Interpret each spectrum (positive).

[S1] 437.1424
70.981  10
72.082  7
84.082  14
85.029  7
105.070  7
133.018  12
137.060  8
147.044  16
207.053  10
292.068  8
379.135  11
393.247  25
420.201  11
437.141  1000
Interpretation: Low-mass fragments fit 137.060 C8H9O2+, 105.070 C8H9+. No formula scored well. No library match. Collision energy 27.5.

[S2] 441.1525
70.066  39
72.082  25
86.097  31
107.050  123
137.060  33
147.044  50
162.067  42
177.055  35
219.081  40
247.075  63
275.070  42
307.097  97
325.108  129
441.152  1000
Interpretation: Low-mass fragments fit 107.050 C7H7O+. No formula scored well. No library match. Collision energy 27.5.

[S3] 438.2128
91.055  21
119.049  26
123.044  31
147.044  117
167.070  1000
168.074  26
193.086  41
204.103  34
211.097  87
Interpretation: Peaks explained: 167.070 C9H11O3+, 147.044 C9H7O2+. Tentative composition C22H32NO8+. (p = 0.67). Collision energy 27.5.
Structure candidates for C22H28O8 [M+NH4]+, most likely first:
- COc1cc(CC(CO)Oc2c(OC)cc(C=CCO)cc2OC)cc(OC)c1O: 21%
- COc1cc(CC2COC(c3cc(OC)c(O)c(OC)c3)C2CO)cc(OC)c1O: 8%
- not listed: 71%

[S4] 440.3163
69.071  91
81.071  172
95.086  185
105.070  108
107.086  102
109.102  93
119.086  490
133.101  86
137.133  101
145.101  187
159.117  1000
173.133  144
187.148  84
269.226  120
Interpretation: Fragment formulas: 159.117 C12H15+, 145.101 C11H13+, 119.086 C9H11+. Ion C28H42NO3+, likely [M+NH4]+ of C28H38O3; structure open. (p = 0.82). Collision energy 27.5.

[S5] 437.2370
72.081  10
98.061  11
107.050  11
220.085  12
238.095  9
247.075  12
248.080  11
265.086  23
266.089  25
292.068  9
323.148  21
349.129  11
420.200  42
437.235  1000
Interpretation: Low-mass fragments fit 107.050 C7H7O+. No formula scored well. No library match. Collision energy 27.5.

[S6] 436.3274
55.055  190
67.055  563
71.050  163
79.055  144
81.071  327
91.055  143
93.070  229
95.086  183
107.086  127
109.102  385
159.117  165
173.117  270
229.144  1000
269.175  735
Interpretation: Fragments: 229.144 C12H21O4+, 67.055 C5H7+. Ion C22H46NO7+, likely [M+NH4]+ of C22H42O7; structure open. (p = 0.85). Collision energy 27.5.

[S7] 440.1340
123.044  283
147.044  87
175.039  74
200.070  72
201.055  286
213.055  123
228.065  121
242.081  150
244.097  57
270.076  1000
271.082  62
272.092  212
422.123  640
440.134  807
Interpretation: Losses from the precursor: H2O to 422.123. Ion C23H22NO8+, likely [M+H]+ of C23H21NO8; structure open. (p = 0.85). Collision energy 27.5.

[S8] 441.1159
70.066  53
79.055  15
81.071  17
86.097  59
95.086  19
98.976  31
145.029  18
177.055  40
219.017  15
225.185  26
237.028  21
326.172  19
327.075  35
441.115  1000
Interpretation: Low-mass fragments fit 86.097 C5H12N+, 79.055 C6H7+. Often a marker: 86.097 (leucine or isoleucine immonium); isomers are possible. No formula scored well. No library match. Collision energy 27.5.

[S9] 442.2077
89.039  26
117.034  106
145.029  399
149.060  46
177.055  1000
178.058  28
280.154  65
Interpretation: Formula candidates: C21H32NO9+, score 0.89. If right, neutral C21H28O9, [M+NH4]+. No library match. Collision energy 27.5.

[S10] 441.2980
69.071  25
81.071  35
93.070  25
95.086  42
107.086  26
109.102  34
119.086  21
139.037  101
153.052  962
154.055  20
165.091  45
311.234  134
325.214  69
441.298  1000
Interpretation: Tentative composition C26H42NaO4+. (p = 0.86). Collision energy 27.5.
Structure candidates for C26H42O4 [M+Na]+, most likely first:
- Maxacalcitol, C=C1C(=CC=C2CCCC3(C)C2CCC3C(C)OCCC(C)(C)O)CC(O)CC1O: 10%
- 22-oxa-9,10-seco-5,7,10(19)-cholestatriene-1,3,24-triol, C=C1C(=CC=C2CCCC3(C)C2CCC3C(C)OCC(O)C(C)C)CC(O)CC1O: 6%
- C=C1C(=CC=C2CCCC3(C)C2CCC3C(C)COCC(C)(C)O)CC(O)CC1O: 5%
- not listed: 79%

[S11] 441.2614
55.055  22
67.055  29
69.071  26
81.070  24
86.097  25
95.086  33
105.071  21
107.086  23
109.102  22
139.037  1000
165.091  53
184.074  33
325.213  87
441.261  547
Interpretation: Fragment formulas: 165.091 C10H13O2+, 139.037 C5H8NaO3+. Tentative composition C25H38NaO5+. (p = 0.87). Collision energy 27.5.

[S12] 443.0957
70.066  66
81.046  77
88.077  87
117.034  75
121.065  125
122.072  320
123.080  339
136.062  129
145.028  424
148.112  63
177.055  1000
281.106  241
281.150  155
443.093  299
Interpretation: Low-mass fragments fit 148.112 C10H14N+, 136.062 C5H6N5+, 122.072 C6H8N3+, 121.065 C8H9O+. No formula scored well. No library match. Collision energy 27.5.

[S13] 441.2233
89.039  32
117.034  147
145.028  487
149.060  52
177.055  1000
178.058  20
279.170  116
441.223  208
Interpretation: Losses from the precursor: C6H10O5 to 279.170. Tentative composition C21H33N2O8+. (p = 0.68). Collision energy 27.5.

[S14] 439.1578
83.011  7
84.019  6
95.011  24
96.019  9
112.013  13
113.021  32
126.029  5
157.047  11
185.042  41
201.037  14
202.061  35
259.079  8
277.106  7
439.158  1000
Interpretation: Losses from the precursor: C6H10O5 to 277.106. Tentatively COc1cc(C=CCO)ccc1OC(CO)COC1OC(CO)C(O)C(O)C1O or a related isomer (C19H28O10, [M+Na]+). (p = 0.51). Collision energy 27.5.
Structure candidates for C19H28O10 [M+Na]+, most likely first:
- COc1cc(C=CCO)ccc1OC(CO)COC1OC(CO)C(O)C(O)C1O: 40%
- not listed: 60%

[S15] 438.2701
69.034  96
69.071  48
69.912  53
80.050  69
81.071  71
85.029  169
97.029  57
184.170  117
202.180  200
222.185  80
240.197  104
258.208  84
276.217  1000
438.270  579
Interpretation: Losses from the precursor: C6H10O5 to 276.217. Fragment formulas: 276.217 C14H30NO4+, 202.180 C11H24NO2+, 184.170 C11H22NO+, 85.029 C4H5O2+. Ion C20H40NO9+, likely [M+H]+ of C20H39NO9; structure open. (p = 0.80). Collision energy 27.5.
Structure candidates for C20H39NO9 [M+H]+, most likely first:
- OCCCCCCCCC1NC(CO)C(OC2OC(CO)C(O)C(O)C2O)CC1O: 15%
- not listed: 85%

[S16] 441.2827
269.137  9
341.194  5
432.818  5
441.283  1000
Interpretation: Tentative composition C22H42NaO7+. (p = 0.89). Collision energy 27.5.

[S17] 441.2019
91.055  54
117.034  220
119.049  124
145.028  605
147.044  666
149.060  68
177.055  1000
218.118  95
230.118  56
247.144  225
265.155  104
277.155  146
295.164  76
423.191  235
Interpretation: Losses from the precursor: H2O to 423.191. Fragments: 423.191 C24H27N2O5+, 177.055 C10H9O3+, 147.044 C9H7O2+, 145.028 C9H5O2+. Tentatively Diferuloyl putrescine, COc1cc(C=CC(=O)NCCCCNC(=O)C=Cc2ccc(O)c(OC)c2)ccc1O or a related isomer (C24H28N2O6, [M+H]+). Likely class: Cinnamic acids and derivatives. (p = 0.66). Collision energy 27.5.

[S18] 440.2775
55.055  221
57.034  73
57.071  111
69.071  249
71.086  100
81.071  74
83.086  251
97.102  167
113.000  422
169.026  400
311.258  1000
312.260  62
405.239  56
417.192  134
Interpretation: Ion C20H43NO7P+, likely [M+NH4]+ of C20H39O7P; structure open. (p = 0.88). Collision energy 27.5.
Structure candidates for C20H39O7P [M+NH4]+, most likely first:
- CCCCCCC=CCCCCCCCC(=O)OCC(O)COP(=O)(O)OC (in silico): 19%
- not listed: 81%

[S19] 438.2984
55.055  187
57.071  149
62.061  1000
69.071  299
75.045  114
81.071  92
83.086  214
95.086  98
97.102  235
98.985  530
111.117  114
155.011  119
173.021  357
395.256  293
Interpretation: Fragment formulas: 98.985 H4O4P+, 62.061 C2H8NO+. Ion C21H45NO6P+, likely [M+H]+ of C21H44NO6P; structure open. (p = 0.98). Collision energy 27.5.

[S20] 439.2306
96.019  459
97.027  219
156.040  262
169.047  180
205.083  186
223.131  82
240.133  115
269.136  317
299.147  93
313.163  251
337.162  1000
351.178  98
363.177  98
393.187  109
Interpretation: Ion C21H36NaO8+, likely [M+Na]+ of C21H36O8; structure open. (p = 0.90). Collision energy 27.5.

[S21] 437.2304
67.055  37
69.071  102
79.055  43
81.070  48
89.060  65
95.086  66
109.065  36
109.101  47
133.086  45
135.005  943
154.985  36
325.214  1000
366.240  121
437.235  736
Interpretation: Formula candidates: C25H34NaO5+, score 0.58. If right, neutral C25H34O5, [M+Na]+. Under C25H34NaO5+: fragment formulas: 325.214 C20H30NaO2+, 135.005 C5H4NaO3+, 95.086 C7H11+, 69.071 C5H9+. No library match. Collision energy 27.5.

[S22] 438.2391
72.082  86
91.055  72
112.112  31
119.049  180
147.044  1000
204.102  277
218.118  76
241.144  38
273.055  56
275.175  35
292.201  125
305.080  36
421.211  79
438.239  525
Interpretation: [M+H]+ of C25H31N3O4; best candidate, uncertain: Dicoumaroyl Spermidine, O=C(C=Cc1ccc(O)cc1)NCCCCNCCCNC(=O)C=Cc1ccc(O)cc1. (p = 0.51). Collision energy 27.5.
Structure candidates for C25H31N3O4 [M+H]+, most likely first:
- Dicoumaroyl Spermidine, O=C(C=Cc1ccc(O)cc1)NCCCCNCCCNC(=O)C=Cc1ccc(O)cc1: 51%
- O=C1CC(c2ccc(O)cc2)NCCCN(C(=O)C=Cc2ccc(O)cc2)CCCCN1: 9%
- O=C1CC(c2ccc(O)cc2)NCCCCN(C(=O)C=Cc2ccc(O)cc2)CCCN1 (in silico): 3%
- not listed: 37%

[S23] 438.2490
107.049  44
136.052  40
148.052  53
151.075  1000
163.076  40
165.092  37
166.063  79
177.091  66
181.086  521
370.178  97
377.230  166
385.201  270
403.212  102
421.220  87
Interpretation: Losses from the precursor: H2O + NH3 to 403.212. [M+NH4]+ of C23H32O7; best candidate, uncertain: COc1ccc(CC(CO)C(CO)Cc2cc(OC)c(OC)c(OC)c2)cc1OC. (p = 0.65). Collision energy 27.5.
Structure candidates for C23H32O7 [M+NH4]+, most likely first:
- COc1ccc(CC(CO)C(CO)Cc2cc(OC)c(OC)c(OC)c2)cc1OC: 65%
- not listed: 35%

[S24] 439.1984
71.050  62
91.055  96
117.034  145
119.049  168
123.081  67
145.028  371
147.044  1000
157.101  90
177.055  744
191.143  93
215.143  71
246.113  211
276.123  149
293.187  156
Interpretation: Low-mass fragments fit 157.101 C12H13+, 123.081 C8H11O+, 91.055 C7H7+. Formula candidates: C23H27N4O5+, score 0.14. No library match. Collision energy 27.5.

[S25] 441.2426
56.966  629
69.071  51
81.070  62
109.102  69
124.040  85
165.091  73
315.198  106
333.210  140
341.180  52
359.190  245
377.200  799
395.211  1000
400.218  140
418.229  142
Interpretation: Low-mass fragments fit 165.091 C10H13O2+, 124.040 C6H6NO2+, 109.102 C8H13+, 81.070 C6H9+. No formula scored well. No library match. Collision energy 27.5.

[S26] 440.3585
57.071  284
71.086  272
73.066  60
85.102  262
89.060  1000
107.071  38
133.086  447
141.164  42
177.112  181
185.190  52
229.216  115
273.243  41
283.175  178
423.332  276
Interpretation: Losses from the precursor: NH3 to 423.332. Tentatively CCCCCCCCCCOCCOCCOCCOCCOCCOCCO or a related isomer (C22H46O7, [M+NH4]+). (p = 0.64). Collision energy 27.5.
Structure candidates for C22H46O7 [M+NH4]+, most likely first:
- CCCCCCCCCCOCCOCCOCCOCCOCCOCCO: 64%
- CC(C)CCCCCCCOCCOCCOCCOCCOCCOCCO: 6%
- not listed: 30%

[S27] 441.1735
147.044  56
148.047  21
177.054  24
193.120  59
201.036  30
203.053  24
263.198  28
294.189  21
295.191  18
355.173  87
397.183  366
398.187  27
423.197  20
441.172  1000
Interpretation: Losses from the precursor: CO2 to 397.183, C3H2O3 to 355.173. Formula candidates: C19H30NaO10+, score 0.36. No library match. Collision energy 27.5.

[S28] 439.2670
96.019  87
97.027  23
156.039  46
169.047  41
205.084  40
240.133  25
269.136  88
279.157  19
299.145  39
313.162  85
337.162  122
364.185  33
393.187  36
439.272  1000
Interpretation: Formula candidates: C22H40NaO7+, score 0.24. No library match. Collision energy 27.5.

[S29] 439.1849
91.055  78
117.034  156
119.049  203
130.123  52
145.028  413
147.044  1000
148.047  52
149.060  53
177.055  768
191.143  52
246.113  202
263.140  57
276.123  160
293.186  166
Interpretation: Low-mass fragments fit 130.123 C7H16NO+, 91.055 C7H7+. No formula scored well. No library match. Collision energy 27.5.

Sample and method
Organism listed for the study: Sagittaria trifolia
Acquired on: Q Exactive
Project: Reference metabolome of Sagittaria trifolia, several tissues, redundant spectra removed
